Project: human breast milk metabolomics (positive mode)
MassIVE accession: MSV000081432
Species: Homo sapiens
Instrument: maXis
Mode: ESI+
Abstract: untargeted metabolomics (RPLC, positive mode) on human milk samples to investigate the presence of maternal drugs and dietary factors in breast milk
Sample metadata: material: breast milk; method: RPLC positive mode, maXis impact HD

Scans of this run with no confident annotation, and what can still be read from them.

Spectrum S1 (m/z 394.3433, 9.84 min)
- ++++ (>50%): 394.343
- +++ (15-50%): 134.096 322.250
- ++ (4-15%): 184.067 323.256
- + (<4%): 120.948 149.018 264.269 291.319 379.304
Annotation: [M+H]+ of C28H43N; a weak lead is DODPA, CC(C)(C)CC(C)(C)c1ccc(Nc2ccc(C(C)(C)CC(C)(C)C)cc2)cc1 or something close to it. This scan alone may not settle the call.
Chance of each structure for C28H43N [M+H]+: 31% DODPA, CC(C)(C)CC(C)(C)c1ccc(Nc2ccc(C(C)(C)CC(C)(C)C)cc2)cc1; 69% none of these
Annotated peaks: 134.096 C9H12N+; 264.269 C18H34N+; 322.250 C23H32N+; 394.343 C28H44N+ (precursor)

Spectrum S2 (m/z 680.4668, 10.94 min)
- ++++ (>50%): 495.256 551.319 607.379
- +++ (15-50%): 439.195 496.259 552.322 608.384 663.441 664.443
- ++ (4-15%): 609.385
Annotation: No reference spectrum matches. Candidate ion formulas, none certain: C45H62NO4+, score 0.13. Precursor loses NH3 to 663.441.

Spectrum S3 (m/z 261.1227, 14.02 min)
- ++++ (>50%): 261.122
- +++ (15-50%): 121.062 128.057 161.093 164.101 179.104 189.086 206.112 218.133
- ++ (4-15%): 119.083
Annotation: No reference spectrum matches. No formula scored well.
